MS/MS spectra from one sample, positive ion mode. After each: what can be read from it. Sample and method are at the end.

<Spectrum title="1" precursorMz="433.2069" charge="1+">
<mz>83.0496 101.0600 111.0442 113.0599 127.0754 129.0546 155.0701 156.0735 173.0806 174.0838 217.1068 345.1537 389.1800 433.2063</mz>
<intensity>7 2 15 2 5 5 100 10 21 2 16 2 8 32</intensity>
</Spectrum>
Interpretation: [M+H]+ of C20H32O10; best candidate, uncertain: 1,4,7,14,17,20-hexaoxacyclohexacosane-8,13,21,26-tetrone, O=C1CCCCC(=O)OCCOCCOC(=O)CCCCC(=O)OCCOCCO1. Likely class: Carboxylic acids and derivatives. tR 61 s.
Chance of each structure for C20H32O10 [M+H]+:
- 1,4,7,14,17,20-hexaoxacyclohexacosane-8,13,21,26-tetrone, O=C1CCCCC(=O)OCCOCCOC(=O)CCCCC(=O)OCCOCCO1, p=0.67
- something else, p=0.33
Assigned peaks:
- 83.0496 C5H7O+
- 111.0442 C6H7O2+
- 127.0754 C7H11O2+
- 129.0546 C6H9O3+
- 389.1800 C18H29O9+ loss of C2H4O
- 433.2063 C20H33O10+ (precursor)

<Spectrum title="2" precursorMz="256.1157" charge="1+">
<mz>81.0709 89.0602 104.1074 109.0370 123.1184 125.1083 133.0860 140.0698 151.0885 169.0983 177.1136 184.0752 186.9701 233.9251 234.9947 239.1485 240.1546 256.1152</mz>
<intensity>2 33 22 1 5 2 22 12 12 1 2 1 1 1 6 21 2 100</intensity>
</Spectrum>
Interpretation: Likely formula C10H19NO5 ([M+Na]+, ion C10H19NNaO5+). tR 58 s.
Assigned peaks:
- 81.0709 C6H9+
- 89.0602 C4H9O2+
- 104.1074 C5H14NO+
- 123.1184 C9H15+
- 177.1136 C8H17O4+ loss of C2H2NNaO
- 256.1152 C10H19NNaO5+ (precursor)

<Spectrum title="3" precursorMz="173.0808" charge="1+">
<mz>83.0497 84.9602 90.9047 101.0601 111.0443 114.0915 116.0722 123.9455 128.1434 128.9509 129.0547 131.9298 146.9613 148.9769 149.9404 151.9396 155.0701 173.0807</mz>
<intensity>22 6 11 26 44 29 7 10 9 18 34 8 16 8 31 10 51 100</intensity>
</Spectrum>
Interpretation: Tentative composition C8H13O4+. Possibly formed in the source. tR 56 s.
Assigned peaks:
- 83.0497 C5H7O+ loss of C3H6O3
- 101.0601 C5H9O2+ loss of C3H4O2
- 111.0443 C6H7O2+ loss of C2H6O2
- 129.0547 C6H9O3+ loss of C2H4O

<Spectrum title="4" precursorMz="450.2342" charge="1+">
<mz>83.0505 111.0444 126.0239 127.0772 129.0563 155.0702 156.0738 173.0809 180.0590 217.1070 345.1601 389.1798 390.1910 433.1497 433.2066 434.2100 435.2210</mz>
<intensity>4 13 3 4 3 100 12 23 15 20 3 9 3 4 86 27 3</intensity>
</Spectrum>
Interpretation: Likely 1,4,7,14,17,20-hexaoxacyclohexacosane-8,13,21,26-tetrone, O=C1CCCCC(=O)OCCOCCOC(=O)CCCCC(=O)OCCOCCO1 (C20H32O10, [M+NH4]+). Likely class: Carboxylic acids and derivatives. tR 52 s.
Chance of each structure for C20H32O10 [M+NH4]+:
- 1,4,7,14,17,20-hexaoxacyclohexacosane-8,13,21,26-tetrone, O=C1CCCCC(=O)OCCOCCOC(=O)CCCCC(=O)OCCOCCO1, p=0.73
- something else, p=0.27
Assigned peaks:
- 83.0505 C5H7O+
- 111.0444 C6H7O2+
- 389.1798 C18H29O9+ loss of C2H7NO
- 433.2066 C20H33O10+ loss of NH3

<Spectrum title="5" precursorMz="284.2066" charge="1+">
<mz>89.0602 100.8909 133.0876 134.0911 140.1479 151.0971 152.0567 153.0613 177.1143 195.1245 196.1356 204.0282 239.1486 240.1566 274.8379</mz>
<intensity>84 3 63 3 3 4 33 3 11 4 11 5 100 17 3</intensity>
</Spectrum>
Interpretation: Tentative composition C12H30NO6+. tR 56 s.
Assigned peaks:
- 89.0602 C4H9O2+
- 152.0567 C4H10NO5+
- 239.1486 C10H23O6+ loss of C2H7N

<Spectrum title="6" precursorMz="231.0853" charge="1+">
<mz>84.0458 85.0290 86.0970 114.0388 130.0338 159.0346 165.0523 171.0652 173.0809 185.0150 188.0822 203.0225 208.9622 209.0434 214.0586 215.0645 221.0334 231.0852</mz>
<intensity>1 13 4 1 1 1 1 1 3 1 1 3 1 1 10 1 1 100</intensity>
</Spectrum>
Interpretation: Likely formula C9H12N4O2 ([M+Na]+, ion C9H12N4NaO2+). This scan alone may not settle the call. tR 49 s.
Assigned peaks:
- 84.0458 C4H6NO+
- 85.0290 C4H5O2+
- 171.0652 C7H8N4Na+ loss of C2H4O2
- 214.0586 C9H9N3NaO2+ loss of NH3
- 231.0852 C9H12N4NaO2+ (precursor)

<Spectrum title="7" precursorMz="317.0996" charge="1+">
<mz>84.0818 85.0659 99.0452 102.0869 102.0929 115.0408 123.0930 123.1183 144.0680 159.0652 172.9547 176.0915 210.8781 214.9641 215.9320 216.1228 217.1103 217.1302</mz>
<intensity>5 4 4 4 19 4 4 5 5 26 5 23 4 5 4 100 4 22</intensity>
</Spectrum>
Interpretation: Low-mass fragments fit 123.1183 C9H15+, 102.0929 C5H12NO+. No formula scored well. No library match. tR 58 s.

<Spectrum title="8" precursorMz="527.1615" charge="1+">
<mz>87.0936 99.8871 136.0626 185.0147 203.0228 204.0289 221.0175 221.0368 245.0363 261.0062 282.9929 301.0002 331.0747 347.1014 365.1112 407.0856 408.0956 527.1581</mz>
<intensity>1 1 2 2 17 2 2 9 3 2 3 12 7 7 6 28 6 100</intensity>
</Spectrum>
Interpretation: Tentatively Melezitose, OCC1OC(OC2C(O)C(CO)OC2(CO)OC2OC(CO)C(O)C(O)C2O)C(O)C(O)C1O or a related isomer (C18H32O16, [M+Na]+). tR 51 s.
Chance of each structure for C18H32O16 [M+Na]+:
- Melezitose, OCC1OC(OC2C(O)C(CO)OC2(CO)OC2OC(CO)C(O)C(O)C2O)C(O)C(O)C1O, p=0.50
- something else, p=0.50
Assigned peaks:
- 301.0002 C5H10NaO13+
- 365.1112 C14H21O11+
- 407.0856 C15H19O13+
- 527.1581 C18H32NaO16+ (precursor)

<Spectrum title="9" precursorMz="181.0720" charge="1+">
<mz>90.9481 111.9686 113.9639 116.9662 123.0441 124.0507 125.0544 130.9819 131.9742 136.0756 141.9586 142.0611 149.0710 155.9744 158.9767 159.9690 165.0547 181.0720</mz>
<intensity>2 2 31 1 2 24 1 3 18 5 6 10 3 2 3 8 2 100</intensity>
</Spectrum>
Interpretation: Composition C7H9N4O2+; not identified further. tR 59 s.

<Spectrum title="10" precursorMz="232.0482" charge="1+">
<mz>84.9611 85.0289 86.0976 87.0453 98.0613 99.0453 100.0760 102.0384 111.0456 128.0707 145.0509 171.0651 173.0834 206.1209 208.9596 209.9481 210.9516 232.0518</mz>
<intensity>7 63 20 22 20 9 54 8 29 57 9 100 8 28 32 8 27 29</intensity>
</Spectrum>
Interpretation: Low-mass fragments fit 111.0456 C6H7O2+, 99.0453 C5H7O2+, 98.0613 C5H8NO+, 87.0453 C4H7O2+, 85.0289 C4H5O2+. No formula scored well. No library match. tR 58 s.

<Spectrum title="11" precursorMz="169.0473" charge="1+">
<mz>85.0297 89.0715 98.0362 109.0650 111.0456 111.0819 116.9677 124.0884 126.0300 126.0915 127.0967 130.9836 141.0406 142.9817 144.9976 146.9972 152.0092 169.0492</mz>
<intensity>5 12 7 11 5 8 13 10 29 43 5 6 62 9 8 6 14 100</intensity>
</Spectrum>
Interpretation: Low-mass fragments fit 89.0715 C3H9N2O+, 85.0297 C4H5O2+. No formula scored well. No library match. tR 50 s.

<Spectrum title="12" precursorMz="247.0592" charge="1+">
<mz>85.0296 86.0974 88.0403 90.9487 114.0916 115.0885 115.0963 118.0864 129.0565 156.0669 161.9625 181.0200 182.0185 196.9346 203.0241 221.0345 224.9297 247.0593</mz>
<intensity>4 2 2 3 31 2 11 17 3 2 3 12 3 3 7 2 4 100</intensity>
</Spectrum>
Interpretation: Composition C9H12KN4O2+; not identified further. This ion alone may not settle the call. tR 55 s.

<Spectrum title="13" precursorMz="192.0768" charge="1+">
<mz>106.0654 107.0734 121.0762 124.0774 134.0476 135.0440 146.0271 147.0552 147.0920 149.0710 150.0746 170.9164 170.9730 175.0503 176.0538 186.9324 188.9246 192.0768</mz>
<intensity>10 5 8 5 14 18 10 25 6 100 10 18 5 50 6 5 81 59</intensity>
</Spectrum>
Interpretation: Likely formula C9H9N3O2 ([M+H]+, ion C9H10N3O2+). tR 49 s.
Assigned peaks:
- 106.0654 C7H8N+ loss of C2H2N2O2
- 121.0762 C7H9N2+ loss of C2HNO2
- 124.0774 C7H10NO+ loss of C2N2O
- 135.0440 C8H7O2+ loss of CH3N3
- 147.0552 C8H7N2O+ loss of CH3NO
- 149.0710 C8H9N2O+ loss of HNCO
- 175.0503 C9H7N2O2+ loss of NH3
- 192.0768 C9H10N3O2+ (precursor)

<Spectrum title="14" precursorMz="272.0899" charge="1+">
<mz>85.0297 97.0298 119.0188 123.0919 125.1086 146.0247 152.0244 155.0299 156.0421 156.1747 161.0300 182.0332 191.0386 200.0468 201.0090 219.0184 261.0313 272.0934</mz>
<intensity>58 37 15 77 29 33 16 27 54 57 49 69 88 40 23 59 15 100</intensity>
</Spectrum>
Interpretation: Low-mass fragments fit 125.1086 C7H13N2+, 123.0919 C7H11N2+, 97.0298 C5H5O2+, 85.0297 C4H5O2+. No formula scored well. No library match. tR 59 s.

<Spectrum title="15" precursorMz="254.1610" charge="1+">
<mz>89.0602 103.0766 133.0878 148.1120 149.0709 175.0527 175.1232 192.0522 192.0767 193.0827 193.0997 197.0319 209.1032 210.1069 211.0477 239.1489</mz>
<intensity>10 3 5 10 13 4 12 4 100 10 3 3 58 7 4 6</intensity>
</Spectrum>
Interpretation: Neutral losses: C2H7N to 209.1032. Low-mass fragments fit 89.0602 C4H9O2+. No formula scored well. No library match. tR 48 s.

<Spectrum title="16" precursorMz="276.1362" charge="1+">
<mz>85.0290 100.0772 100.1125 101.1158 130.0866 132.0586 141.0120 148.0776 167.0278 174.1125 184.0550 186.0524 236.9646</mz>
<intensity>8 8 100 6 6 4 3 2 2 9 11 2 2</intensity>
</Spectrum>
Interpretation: Low-mass fragments fit 100.1125 C6H14N+, 100.0772 C5H10NO+, 85.0290 C4H5O2+. Tentative formulas, best first: C12H23NO4P+ (61% of fragment height). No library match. tR 51 s.

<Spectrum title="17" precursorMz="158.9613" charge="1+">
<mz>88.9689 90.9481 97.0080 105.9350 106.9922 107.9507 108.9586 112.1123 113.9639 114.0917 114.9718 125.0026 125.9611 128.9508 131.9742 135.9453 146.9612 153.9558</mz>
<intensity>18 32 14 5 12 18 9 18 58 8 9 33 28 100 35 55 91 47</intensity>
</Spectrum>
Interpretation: Reads as inorganic or metal-containing ion. tR 58 s.

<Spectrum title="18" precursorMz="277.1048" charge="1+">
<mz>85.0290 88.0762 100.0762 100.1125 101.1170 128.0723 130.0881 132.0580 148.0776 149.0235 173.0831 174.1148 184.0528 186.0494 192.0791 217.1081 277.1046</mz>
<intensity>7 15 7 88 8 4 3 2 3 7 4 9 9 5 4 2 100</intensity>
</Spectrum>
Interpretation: Tentative composition C10H22KO6+. This ion alone may not settle the call. tR 56 s.

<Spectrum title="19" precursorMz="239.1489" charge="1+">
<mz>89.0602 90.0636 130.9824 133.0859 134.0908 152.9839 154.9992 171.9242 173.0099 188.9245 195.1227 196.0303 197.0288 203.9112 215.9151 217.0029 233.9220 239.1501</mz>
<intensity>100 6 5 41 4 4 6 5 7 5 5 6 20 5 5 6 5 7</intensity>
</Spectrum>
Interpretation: Tentatively pentaethylene glycol, OCCOCCOCCOCCOCCO or a related isomer (C10H22O6, [M+H]+). Likely class: Organooxygen compounds. tR 55 s.
Chance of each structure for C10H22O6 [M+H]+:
- pentaethylene glycol, OCCOCCOCCOCCOCCO, p=0.43
- something else, p=0.57
Assigned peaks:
- 89.0602 C4H9O2+
- 195.1227 C8H19O5+ loss of C2H4O
- 239.1501 C10H23O6+ (precursor)

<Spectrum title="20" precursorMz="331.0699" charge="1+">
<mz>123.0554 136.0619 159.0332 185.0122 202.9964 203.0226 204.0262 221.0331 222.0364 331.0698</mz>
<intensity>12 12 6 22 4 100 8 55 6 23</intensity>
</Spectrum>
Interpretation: Neutral losses: C6H10O4 to 185.0122. Tentative formulas, best first: C12H16N2O7P+ (90% of fragment height); C11H15N4O6S+ (92% of fragment height). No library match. tR 46 s.

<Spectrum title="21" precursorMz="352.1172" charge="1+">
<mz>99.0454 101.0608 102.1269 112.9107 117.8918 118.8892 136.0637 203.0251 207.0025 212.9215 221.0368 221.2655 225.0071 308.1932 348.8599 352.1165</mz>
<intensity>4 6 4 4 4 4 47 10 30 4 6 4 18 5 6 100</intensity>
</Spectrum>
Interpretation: Low-mass fragments fit 102.1269 C6H16N+, 101.0608 C5H9O2+, 99.0454 C5H7O2+. No formula scored well. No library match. tR 50 s.

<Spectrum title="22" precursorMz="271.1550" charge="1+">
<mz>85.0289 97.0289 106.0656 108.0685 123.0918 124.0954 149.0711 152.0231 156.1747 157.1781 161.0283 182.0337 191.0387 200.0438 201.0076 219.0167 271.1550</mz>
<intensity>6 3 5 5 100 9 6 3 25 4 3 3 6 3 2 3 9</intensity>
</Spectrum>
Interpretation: Tentative composition C15H19N4O+. tR 44 s.
Chance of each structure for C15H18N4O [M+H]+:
- 1,3-bis(5-amino-2-methylphenyl)urea, Cc1ccc(N)cc1NC(=O)Nc1cc(N)ccc1C, p=0.16
- 1,3-bis(3-amino-4-methylphenyl)urea, Cc1ccc(NC(=O)Nc2ccc(C)c(N)c2)cc1N, p=0.06
- something else, p=0.78
Assigned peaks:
- 106.0656 C7H8N+
- 123.0918 C7H11N2+
- 149.0711 C8H9N2O+
- 271.1550 C15H19N4O+ (precursor)

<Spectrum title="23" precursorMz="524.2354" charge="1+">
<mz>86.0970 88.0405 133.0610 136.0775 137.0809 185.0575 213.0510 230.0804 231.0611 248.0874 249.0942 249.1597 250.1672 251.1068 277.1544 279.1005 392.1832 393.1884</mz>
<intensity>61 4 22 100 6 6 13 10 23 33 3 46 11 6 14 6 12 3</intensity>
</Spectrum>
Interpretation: Composition C23H34N5O9+; not identified further. Likely class: Polypeptides. tR 45 s.
Assigned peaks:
- 86.0970 C5H12N+
- 133.0610 C4H9N2O3+
- 185.0575 C7H9N2O4+
- 213.0510 C8H9N2O5+
- 231.0611 C8H11N2O6+
- 248.0874 C8H14N3O6+
- 249.1597 C14H21N2O2+
- 251.1068 C17H15O2+
- 277.1544 C15H21N2O3+
- 392.1832 C19H26N3O6+

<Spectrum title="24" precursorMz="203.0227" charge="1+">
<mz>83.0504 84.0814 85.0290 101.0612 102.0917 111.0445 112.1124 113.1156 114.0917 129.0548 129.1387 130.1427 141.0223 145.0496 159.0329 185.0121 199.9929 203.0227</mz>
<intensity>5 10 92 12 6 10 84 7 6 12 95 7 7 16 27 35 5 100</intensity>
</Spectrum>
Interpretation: Neutral losses: H2O to 185.0121, CO2 to 159.0329. Low-mass fragments fit 85.0290 C4H5O2+, 83.0504 C5H7O+. No formula scored well. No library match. tR 45 s.

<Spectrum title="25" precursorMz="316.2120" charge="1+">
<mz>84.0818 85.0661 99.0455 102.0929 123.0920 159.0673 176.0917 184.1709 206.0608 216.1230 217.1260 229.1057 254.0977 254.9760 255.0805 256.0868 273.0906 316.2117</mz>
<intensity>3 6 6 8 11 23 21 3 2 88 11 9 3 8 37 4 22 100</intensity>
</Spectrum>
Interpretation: Likely formula C16H29NO5 ([M+H]+, ion C16H30NO5+). tR 51 s.
Chance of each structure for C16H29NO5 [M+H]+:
- COC(=O)CCC(=O)OCCN1C(C)(C)CC(O)CC1(C)C, p=0.11
- C=C(CC(=O)OC)OOCCN1C(C)(C)CC(O)CC1(C)C, p=0.07
- something else, p=0.82
Assigned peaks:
- 85.0661 C5H9O+
- 99.0455 C5H7O2+
- 102.0929 C5H12NO+
- 176.0917 C7H14NO4+
- 216.1230 C10H18NO4+
- 316.2117 C16H30NO5+ (precursor)

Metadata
Sample origin: Homo sapiens
MS platform: Q Exactive
Preparation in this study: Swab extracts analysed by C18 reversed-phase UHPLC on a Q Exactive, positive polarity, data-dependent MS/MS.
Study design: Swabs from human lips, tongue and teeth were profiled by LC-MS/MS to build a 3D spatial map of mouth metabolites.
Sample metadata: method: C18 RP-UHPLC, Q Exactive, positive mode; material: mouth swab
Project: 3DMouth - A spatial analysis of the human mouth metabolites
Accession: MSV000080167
